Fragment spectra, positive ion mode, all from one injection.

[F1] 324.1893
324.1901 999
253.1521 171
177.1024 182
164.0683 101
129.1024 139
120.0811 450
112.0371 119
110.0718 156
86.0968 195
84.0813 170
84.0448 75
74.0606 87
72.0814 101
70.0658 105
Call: Ion formula probably C14H27N3NaO4+. Retention time: 46 s.
Peaks:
  m/z 70.0658 C4H8N+
  m/z 72.0814 C4H10N+
  m/z 74.0606 C3H8NO+
  m/z 84.0448 C4H6NO+
  m/z 84.0813 C5H10N+
  m/z 86.0968 C5H12N+
  m/z 110.0718 C5H8N3+
  m/z 112.0371 C3H7NNaO2+
  m/z 120.0811 C8H10N+
  m/z 129.1024 C6H13N2O+
  m/z 164.0683 C7H11NNaO2+
  m/z 177.1024 C10H13N2O+
  m/z 253.1521 C11H22N2NaO3+
  m/z 324.1901 precursor

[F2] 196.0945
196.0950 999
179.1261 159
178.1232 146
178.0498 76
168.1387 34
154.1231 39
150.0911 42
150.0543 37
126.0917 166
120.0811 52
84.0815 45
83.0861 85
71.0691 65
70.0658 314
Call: Likely formula C8H15NO3 ([M+Na]+, ion C8H15NNaO3+). This ion alone may not settle the call. Retention time: 50 s.
Peaks:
  m/z 70.0658 C4H8N+
  m/z 83.0861 C6H11+
  m/z 84.0815 C5H10N+
  m/z 120.0811 C8H10N+
  m/z 126.0917 C7H12NO+
  m/z 196.0950 precursor

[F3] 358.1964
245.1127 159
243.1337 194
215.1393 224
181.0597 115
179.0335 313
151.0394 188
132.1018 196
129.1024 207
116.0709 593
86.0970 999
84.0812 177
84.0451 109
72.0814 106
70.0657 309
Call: Tentatively Ile-Glu-Pro, CCC(C)C(N)C(=O)NC(CCC(=O)O)C(=O)N1CCCC1C(=O)O or a related isomer (C16H27N3O6, [M+H]+). Likely class: Carboxylic acids and derivatives. Retention time: 50 s.
Structure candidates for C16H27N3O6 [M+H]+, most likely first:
  26% Ile-Glu-Pro, CCC(C)C(N)C(=O)NC(CCC(=O)O)C(=O)N1CCCC1C(=O)O
  8% Leu-Glu-Pro, CC(C)CC(N)C(=O)NC(CCC(=O)O)C(=O)N1CCCC1C(=O)O
  66% not listed
Peaks:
  m/z 70.0657 C4H8N+
  m/z 72.0814 C4H10N+
  m/z 84.0451 C4H6NO+
  m/z 84.0812 C5H10N+
  m/z 86.0970 C5H12N+
  m/z 116.0709 C5H10NO2+
  m/z 129.1024 C6H13N2O+
  m/z 132.1018 C6H14NO2+
  m/z 151.0394 C8H7O3+
  m/z 179.0335 C9H7O4+
  m/z 215.1393 C10H19N2O3+
  m/z 243.1337 C11H19N2O4+
  m/z 245.1127 C10H17N2O5+

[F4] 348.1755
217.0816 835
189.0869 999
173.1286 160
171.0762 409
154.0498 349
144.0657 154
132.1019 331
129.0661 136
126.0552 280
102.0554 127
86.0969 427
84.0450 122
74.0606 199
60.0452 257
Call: Tentatively Ser-Glu-Ile, CCC(C)C(NC(=O)C(CCC(=O)O)NC(=O)C(N)CO)C(=O)O or a related isomer (C14H25N3O7, [M+H]+). Retention time: 50 s.
Structure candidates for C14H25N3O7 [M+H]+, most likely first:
  24% Ser-Glu-Leu, CC(C)CC(NC(=O)C(CCC(=O)O)NC(=O)C(N)CO)C(=O)O
  7% Ser-Glu-Ile, CCC(C)C(NC(=O)C(CCC(=O)O)NC(=O)C(N)CO)C(=O)O
  69% not listed
Peaks:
  m/z 60.0452 C2H6NO+
  m/z 74.0606 C3H8NO+
  m/z 84.0450 C4H6NO+
  m/z 86.0969 C5H12N+
  m/z 102.0554 C4H8NO2+
  m/z 126.0552 C6H8NO2+
  m/z 129.0661 C5H9N2O2+
  m/z 132.1019 C6H14NO2+
  m/z 144.0657 C6H10NO3+
  m/z 154.0498 C7H8NO3+
  m/z 171.0762 C7H11N2O3+
  m/z 173.1286 C8H17N2O2+
  m/z 189.0869 C7H13N2O4+
  m/z 217.0816 C8H13N2O5+

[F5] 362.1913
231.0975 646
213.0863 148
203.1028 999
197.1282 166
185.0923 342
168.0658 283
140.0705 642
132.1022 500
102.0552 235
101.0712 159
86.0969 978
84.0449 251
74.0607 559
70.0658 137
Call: Tentatively Thr-Glu-Ile, CCC(C)C(NC(=O)C(CCC(=O)O)NC(=O)C(N)C(C)O)C(=O)O or a related isomer (C15H27N3O7, [M+H]+). Likely class: Polypeptides. Retention time: 53 s.
Structure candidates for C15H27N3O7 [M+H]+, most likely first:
  25% Thr-Glu-Leu, CC(C)CC(NC(=O)C(CCC(=O)O)NC(=O)C(N)C(C)O)C(=O)O
  9% Thr-Glu-Ile, CCC(C)C(NC(=O)C(CCC(=O)O)NC(=O)C(N)C(C)O)C(=O)O
  66% not listed
Peaks:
  m/z 70.0658 C4H8N+
  m/z 74.0607 C3H8NO+
  m/z 84.0449 C4H6NO+
  m/z 86.0969 C5H12N+
  m/z 101.0712 C4H9N2O+
  m/z 102.0552 C4H8NO2+
  m/z 132.1022 C6H14NO2+
  m/z 140.0705 C7H10NO2+
  m/z 168.0658 C8H10NO3+
  m/z 185.0923 C8H13N2O3+
  m/z 197.1282 C10H17N2O2+
  m/z 203.1028 C8H15N2O4+
  m/z 213.0863 C9H13N2O4+
  m/z 231.0975 C9H15N2O5+

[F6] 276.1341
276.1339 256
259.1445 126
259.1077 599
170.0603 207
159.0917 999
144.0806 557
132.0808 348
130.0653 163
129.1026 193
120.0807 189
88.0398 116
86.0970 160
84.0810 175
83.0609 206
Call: Tentatively tryptophylalanine, CC(NC(=O)C(N)Cc1c[nH]c2ccccc12)C(=O)O or a related isomer (C14H17N3O3, [M+H]+). Likely class: Carboxylic acids and derivatives. Retention time: 56 s.
Structure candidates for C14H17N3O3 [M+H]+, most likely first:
  63% tryptophylalanine, CC(NC(=O)C(N)Cc1c[nH]c2ccccc12)C(=O)O
  4% Alanyl-tryptophan, CC(N)C(=O)NC(Cc1c[nH]c2ccccc12)C(=O)O
  33% not listed
Peaks:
  m/z 83.0609 C4H7N2+
  m/z 84.0810 C5H10N+
  m/z 86.0970 C5H12N+
  m/z 88.0398 C3H6NO2+
  m/z 120.0807 C8H10N+
  m/z 129.1026 C6H13N2O+
  m/z 130.0653 C9H8N+
  m/z 132.0808 C9H10N+
  m/z 144.0806 C10H10N+
  m/z 159.0917 C10H11N2+
  m/z 170.0603 C11H8NO+
  m/z 259.1077 C14H15N2O3+
  m/z 276.1339 precursor

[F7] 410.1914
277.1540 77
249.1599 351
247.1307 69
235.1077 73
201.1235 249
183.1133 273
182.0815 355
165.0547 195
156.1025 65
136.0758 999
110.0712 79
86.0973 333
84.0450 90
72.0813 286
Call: Tentatively Glu-Val-Tyr, CC(C)C(NC(=O)C(N)CCC(=O)O)C(=O)NC(Cc1ccc(O)cc1)C(=O)O or a related isomer (C19H27N3O7, [M+H]+). Likely class: Polypeptides. Retention time: 59 s.
Structure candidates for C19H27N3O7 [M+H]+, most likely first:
  5% Leu-Asp-Tyr, CC(C)CC(N)C(=O)NC(CC(=O)O)C(=O)NC(Cc1ccc(O)cc1)C(=O)O
  4% Asp-Leu-Tyr, CC(C)CC(NC(=O)C(N)CC(=O)O)C(=O)NC(Cc1ccc(O)cc1)C(=O)O
  3% Glu-Val-Tyr, CC(C)C(NC(=O)C(N)CCC(=O)O)C(=O)NC(Cc1ccc(O)cc1)C(=O)O
  88% not listed
Peaks:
  m/z 72.0813 C4H10N+
  m/z 84.0450 C4H6NO+
  m/z 86.0973 C5H12N+
  m/z 110.0712 C5H8N3+
  m/z 136.0758 C8H10NO+
  m/z 156.1025 C8H14NO2+
  m/z 165.0547 C9H9O3+
  m/z 182.0815 C9H12NO3+
  m/z 183.1133 C9H15N2O2+
  m/z 201.1235 C9H17N2O3+
  m/z 235.1077 C12H15N2O3+
  m/z 249.1599 C14H21N2O2+
  m/z 277.1540 C15H21N2O3+

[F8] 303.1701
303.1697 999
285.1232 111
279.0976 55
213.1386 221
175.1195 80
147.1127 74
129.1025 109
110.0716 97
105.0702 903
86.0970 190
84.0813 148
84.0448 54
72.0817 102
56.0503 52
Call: Ion formula probably C17H23N2O3+. Retention time: 61 s.
Peaks:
  m/z 56.0503 C3H6N+
  m/z 72.0817 C4H10N+
  m/z 84.0448 C4H6NO+
  m/z 84.0813 C5H10N+
  m/z 86.0970 C5H12N+
  m/z 105.0702 C8H9+
  m/z 129.1025 C6H13N2O+
  m/z 147.1127 C6H15N2O2+
  m/z 213.1386 C14H17N2+
  m/z 303.1697 precursor

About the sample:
Organism or sample type: Homo sapiens
Mass spectrometer: Q Exactive
Time: visit T1
Method: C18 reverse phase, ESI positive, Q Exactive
Treatment: anti-inflammatory diet
Material: feces
Clinical group: rheumatoid arthritis
Extract: methanol-water (1:1)
Title: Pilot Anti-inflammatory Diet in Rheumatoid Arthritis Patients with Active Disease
Keywords: rheumatoid arthritis, diet
